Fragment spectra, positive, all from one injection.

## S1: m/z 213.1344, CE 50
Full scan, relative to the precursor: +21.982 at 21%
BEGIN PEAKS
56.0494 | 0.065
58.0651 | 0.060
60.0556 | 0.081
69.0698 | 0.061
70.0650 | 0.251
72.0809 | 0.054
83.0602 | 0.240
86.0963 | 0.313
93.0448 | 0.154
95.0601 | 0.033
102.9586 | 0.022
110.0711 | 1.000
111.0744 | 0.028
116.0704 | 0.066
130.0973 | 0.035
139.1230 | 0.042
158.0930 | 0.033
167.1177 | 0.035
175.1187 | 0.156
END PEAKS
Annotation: Reads as multiply charged ion. Another ion of the same compound would help confirm this. Estimated probability 0.90. Observed at 771 s.

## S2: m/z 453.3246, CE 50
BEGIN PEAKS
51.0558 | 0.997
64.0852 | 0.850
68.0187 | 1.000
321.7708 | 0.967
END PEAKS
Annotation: The ion is C22H46NO8+. What was isolated is the M+1 isotope of that ion. The spectrum may be mixed. Observed at 1193 s.

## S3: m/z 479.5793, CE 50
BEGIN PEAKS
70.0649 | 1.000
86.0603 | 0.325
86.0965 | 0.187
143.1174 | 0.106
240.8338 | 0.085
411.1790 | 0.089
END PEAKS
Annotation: Low-mass fragments fit 143.1174 C7H15N2O+, 86.0965 C5H12N+, 86.0603 C4H8NO+, 70.0649 C4H8N+. Observed at 854 s.

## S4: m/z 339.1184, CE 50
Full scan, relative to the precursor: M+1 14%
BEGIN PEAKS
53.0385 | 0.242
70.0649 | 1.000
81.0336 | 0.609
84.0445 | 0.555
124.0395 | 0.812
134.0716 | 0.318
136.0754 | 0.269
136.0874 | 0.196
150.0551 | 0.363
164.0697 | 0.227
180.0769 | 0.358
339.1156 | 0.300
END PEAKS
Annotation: Low-mass fragments fit 136.0754 C8H10NO+, 124.0395 C6H6NO2+, 84.0445 C4H6NO+, 81.0336 C5H5O+, 70.0649 C4H8N+, 53.0385 C4H5+. Observed at 482 s.

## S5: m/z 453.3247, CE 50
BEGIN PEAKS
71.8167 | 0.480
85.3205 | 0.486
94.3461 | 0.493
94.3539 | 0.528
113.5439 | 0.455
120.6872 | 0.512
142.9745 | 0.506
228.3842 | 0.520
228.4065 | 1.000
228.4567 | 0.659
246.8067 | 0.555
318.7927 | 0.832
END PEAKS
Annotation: Best ion formula, uncertain: C22H46NO8+. What was isolated is the M+1 isotope of that ion. The spectrum may be mixed. Observed at 1136 s.

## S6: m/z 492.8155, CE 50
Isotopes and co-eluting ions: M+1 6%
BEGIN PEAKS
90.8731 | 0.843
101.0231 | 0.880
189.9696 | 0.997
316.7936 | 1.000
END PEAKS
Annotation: Reads as inorganic or metal-containing ion. Estimated probability 0.65. Observed at 1134 s.

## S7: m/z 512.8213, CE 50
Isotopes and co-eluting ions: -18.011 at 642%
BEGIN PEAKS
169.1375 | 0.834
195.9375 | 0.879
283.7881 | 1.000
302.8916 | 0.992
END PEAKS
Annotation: Reads as inorganic or metal-containing ion. Estimated probability 0.65. Observed at 1148 s.

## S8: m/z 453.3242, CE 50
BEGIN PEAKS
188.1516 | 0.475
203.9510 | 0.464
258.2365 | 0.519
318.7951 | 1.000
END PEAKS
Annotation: Best ion formula, uncertain: C22H46NO8+. What was isolated is the M+1 isotope of that ion. Observed at 1152 s.

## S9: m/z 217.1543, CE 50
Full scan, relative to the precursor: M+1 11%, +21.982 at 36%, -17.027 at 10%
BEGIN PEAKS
55.0543 | 0.102 (C4H7+)
68.6542 | 0.057
70.0652 | 0.173 (C4H8N+)
72.0806 | 1.000 (C4H10N+)
76.5955 | 0.058
92.3765 | 0.060
136.1969 | 0.058
170.6459 | 0.064
210.3145 | 0.064
END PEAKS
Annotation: Ion C10H21N2O3+, likely [M+H]+ of C10H20N2O3; structure open. Estimated probability 0.97. Observed at 1089 s.
Chance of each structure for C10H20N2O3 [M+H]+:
  Valylvaline, CC(C)C(N)C(=O)NC(C(=O)O)C(C)C (0.15)
  other (0.85)

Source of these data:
Species: Escherichia coli
MS platform: Thermo Orbitrap Exploris 240
Material: culture supernatant
Dose: 4x MIC
Time: 2 h
Strain: clinical isolate
Dataset: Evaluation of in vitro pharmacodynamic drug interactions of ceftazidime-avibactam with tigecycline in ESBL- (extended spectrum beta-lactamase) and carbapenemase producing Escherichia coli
